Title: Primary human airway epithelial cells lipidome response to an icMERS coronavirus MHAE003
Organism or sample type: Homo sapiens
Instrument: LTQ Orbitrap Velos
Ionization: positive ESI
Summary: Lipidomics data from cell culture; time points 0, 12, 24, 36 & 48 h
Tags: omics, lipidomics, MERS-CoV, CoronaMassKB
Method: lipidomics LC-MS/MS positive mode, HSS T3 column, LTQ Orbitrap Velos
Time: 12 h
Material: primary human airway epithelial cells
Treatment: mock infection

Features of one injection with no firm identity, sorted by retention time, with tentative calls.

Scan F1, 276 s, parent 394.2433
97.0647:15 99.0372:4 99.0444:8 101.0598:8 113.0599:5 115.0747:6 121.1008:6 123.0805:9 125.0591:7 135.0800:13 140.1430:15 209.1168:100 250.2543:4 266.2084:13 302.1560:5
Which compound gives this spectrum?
Ranked ion formulas (unconfirmed): C18H36NO8+ (score 0.66, explains 81%). If C18H36NO8+: main product ions: 209.1168 C12H17O3+, 135.0800 C9H11O+, 125.0591 C7H9O2+, 123.0805 C8H11O+, 121.1008 C9H13+, 115.0747 C6H11O2+, 113.0599 C6H9O2+, 101.0598 C5H9O2+, 99.0444 C5H7O2+, 97.0647 C6H9O+.

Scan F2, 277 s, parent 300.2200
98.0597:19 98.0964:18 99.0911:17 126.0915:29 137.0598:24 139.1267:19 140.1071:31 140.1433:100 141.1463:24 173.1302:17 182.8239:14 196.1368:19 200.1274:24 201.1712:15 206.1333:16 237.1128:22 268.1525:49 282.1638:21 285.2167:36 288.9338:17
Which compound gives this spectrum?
Fragments with one fitting formula: 140.1433 C9H18N+, 99.0911 C5H11N2+, 98.0964 C6H12N+.

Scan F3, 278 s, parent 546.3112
131.0704:7[C6H11O3+] 133.0494:14[C5H9O4+] 133.0858:100[C6H13O3+] 177.1116:11[C8H17O4+]
Best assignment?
Likely formula C23H44O13 ([M+NH4]+, ion C23H48NO13+). Estimated probability 0.81.
Ranked candidates for C23H44O13 [M+NH4]+: C=COCCOCCOCCOCCOCCOCCOCCOCCOCCOCCOC(=O)O (in silico) 0.09; O=CCOCCOCCOCCOCCOCCOCCOCCOCCOCCOCCC(=O)O 0.04; CC(=O)OCCOCCOCCOCCOCCOCCOCCOCCOCCOCCC(=O)O 0.03; C=COC(=O)OCCOCCOCCOCCOCCOCCOCCOCCOCCOCCO (in silico) 0.03; other 0.81

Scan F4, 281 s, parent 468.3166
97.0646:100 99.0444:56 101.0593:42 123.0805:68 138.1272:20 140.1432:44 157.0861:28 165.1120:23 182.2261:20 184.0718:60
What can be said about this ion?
Fragments with one fitting formula: 140.1432 C9H18N+, 138.1272 C9H16N+.

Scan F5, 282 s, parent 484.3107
93.0695:9[C7H9+] 95.0856:31[C7H11+] 97.0649:100[C6H9O+] 98.8514:4 99.0442:62[C5H7O2+] 101.0597:49[C5H9O2+] 106.9223:5 109.1012:11[C8H13+] 111.0804:25[C7H11O+] 113.0598:31[C6H9O2+] 115.0754:22[C6H11O2+] 121.1012:15[C9H13+] 123.0804:86[C8H11O+] 125.0596:15[C7H9O2+] 131.0701:37[C6H11O3+] 137.0961:16[C9H13O+] 138.1270:5 139.0758:5[C8H11O2+] 139.1113:5[C9H15O+] 140.1434:14 141.0910:27[C8H13O2+] 156.0394:5 157.0859:14[C8H13O3+] 168.1683:5 181.1213:9[C11H17O2+] 215.1281:8[C11H19O4+] 218.8535:4 253.1037:5 270.7092:4 279.3299:4 328.7667:4 351.1794:9 423.2331:5 477.9020:7 484.3056:17
Best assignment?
Likely formula C22H42O10 ([M+NH4]+, ion C22H46NO10+). Estimated probability 0.73.

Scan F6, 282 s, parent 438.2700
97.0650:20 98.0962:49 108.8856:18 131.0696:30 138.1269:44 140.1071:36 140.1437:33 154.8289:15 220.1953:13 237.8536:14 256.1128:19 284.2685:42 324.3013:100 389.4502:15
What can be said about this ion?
Fragments with one fitting formula: 140.1437 C9H18N+, 98.0962 C6H12N+.

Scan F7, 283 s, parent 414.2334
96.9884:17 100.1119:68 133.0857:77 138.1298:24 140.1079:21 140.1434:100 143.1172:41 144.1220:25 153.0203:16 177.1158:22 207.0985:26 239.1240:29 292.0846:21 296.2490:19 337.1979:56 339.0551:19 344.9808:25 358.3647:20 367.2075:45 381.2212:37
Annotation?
Fragments with one fitting formula: 140.1434 C9H18N+, 140.1079 C8H14NO+, 100.1119 C6H14N+.

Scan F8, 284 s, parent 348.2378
97.0648:41[C6H9O+] 99.0440:44[C5H7O2+] 99.0802:34[C6H11O+] 101.0600:14[C5H9O2+] 106.9253:6 107.0852:16[C8H11+] 109.0651:12[C7H9O+] 111.0803:26[C7H11O+] 113.0596:100[C6H9O2+] 115.0750:14[C6H11O2+] 119.8492:5 121.1009:19[C9H13+] 123.0801:44[C8H11O+] 125.0960:10[C8H13O+] 127.0752:55[C7H11O2+] 136.0613:18[C4H10NO4+] 139.0738:7 139.1115:17[C9H15O+] 140.1428:5[C9H18N+] 149.0957:20[C10H13O+] 157.0856:16[C8H13O3+] 167.1065:50[C10H15O2+] 185.1155:11 251.1640:20[C15H23O3+ (C2H11NO3 lost)] 267.1616:5 298.0172:5 330.1939:4 348.2384:75[C17H34NO6+ precursor]
What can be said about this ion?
Best ion formula, uncertain: C17H34NO6+. Estimated probability 0.78.

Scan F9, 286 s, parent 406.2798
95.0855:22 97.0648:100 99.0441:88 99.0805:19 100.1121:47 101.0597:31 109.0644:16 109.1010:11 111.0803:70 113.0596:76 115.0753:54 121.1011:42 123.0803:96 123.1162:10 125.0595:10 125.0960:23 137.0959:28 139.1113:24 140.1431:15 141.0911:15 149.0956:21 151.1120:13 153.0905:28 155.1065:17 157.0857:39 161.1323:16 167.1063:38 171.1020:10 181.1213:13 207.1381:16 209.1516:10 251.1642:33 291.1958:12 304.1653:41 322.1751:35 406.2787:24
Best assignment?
Fragments with one fitting formula: 161.1323 C12H17+, 140.1431 C9H18N+, 123.1162 C9H15+, 121.1011 C9H13+, 109.1010 C8H13+, 100.1121 C6H14N+, 95.0855 C7H11+. Ranked ion formulas (unconfirmed): C20H40NO7+ (score 0.30, explains 86%).

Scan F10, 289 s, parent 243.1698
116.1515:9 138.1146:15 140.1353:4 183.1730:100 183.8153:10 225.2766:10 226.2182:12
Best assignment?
The ion is C12H23N2O3+. A better scan would help confirm this.

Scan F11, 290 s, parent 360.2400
93.0695:24[C7H9+] 95.0855:32[C7H11+] 97.0648:70[C6H9O+] 99.0441:68[C5H7O2+] 99.0818:6 101.0597:15[C5H9O2+] 106.9224:6 107.0859:14[C8H11+] 109.0649:18[C7H9O+] 109.1010:9[C8H13+] 111.0805:50[C7H11O+] 113.0596:10[C6H9O2+] 115.0754:12[C6H11O2+] 121.1008:30[C9H13+] 123.0803:100[C8H11O+] 125.0596:97[C7H9O2+] 133.1007:14[C10H13+] 135.1169:17[C10H15+] 137.0956:10[C9H13O+] 139.0752:54[C8H11O2+] 141.0909:9[C8H13O2+] 161.0956:27[C11H13O+] 163.1106:8[C11H15O+] 165.0900:14[C10H13O2+] 169.0851:29[C9H13O3+] 172.8236:5 183.0991:7 187.1113:11[C13H15O+] 188.7861:5 200.8045:6 270.2045:17[C15H28NO3+ (C3H6O3 lost)] 271.2103:11 279.1599:10[C16H23O4+ (C2H11NO2 lost)] 317.1251:6 317.2163:7
Which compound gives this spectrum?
Best ion formula, uncertain: C18H34NO6+. Estimated probability 0.63.

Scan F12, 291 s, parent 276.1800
97.0644:12[C6H9O+] 101.0587:10[C5H9O2+] 111.0804:29[C7H11O+] 113.0593:24[C6H9O2+] 125.0959:8[C8H13O+] 131.0699:100[C6H11O3+] 140.1431:35[C9H18N+] 141.1464:23 143.1057:10[C8H15O2+] 160.8345:8 185.1165:34[C10H17O3+ (C3H9NO2 lost)] 193.1231:14[C12H17O2+ (CH9NO3 lost)] 195.1279:18 205.9641:9 211.1318:13[C12H19O3+ (CH7NO2 lost)] 213.1121:58[C11H17O4+ (C2H9NO lost)] 213.1383:13 218.1248:11 223.1220:21 223.2219:9 241.1331:63 244.0966:13 258.1458:18 258.1900:11 259.1183:43
What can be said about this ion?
Best ion formula, uncertain: C13H26NO5+. Estimated probability 0.51.

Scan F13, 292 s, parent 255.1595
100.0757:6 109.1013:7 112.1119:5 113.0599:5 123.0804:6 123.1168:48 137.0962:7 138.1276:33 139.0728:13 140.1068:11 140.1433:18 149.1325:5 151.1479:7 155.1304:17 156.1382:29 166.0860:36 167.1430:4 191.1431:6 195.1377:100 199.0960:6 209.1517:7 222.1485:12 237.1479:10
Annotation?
Best ion formula, uncertain: C14H23O4+.

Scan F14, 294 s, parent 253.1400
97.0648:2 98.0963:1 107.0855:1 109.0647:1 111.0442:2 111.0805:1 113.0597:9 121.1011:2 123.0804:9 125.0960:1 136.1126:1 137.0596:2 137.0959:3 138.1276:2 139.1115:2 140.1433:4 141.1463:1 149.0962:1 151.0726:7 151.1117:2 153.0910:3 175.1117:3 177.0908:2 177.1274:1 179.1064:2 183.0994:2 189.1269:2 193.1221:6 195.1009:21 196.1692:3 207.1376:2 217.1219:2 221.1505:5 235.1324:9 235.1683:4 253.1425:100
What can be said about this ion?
Best ion formula, uncertain: C12H22NaO4+. This spectrum alone may not be enough to confirm it.

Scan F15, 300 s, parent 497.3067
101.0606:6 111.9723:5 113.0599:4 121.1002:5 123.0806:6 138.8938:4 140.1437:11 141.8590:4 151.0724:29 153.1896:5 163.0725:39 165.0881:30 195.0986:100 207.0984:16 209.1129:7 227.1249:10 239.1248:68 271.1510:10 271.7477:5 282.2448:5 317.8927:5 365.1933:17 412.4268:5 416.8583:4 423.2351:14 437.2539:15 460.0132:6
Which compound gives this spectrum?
Fragments with one fitting formula: 140.1437 C9H18N+, 101.0606 C5H9O2+.

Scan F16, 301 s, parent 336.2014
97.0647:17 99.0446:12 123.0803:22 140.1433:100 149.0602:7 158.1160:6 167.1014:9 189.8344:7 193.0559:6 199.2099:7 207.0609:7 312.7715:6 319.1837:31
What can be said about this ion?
Fragments with one fitting formula: 140.1433 C9H18N+, 99.0446 C5H7O2+.
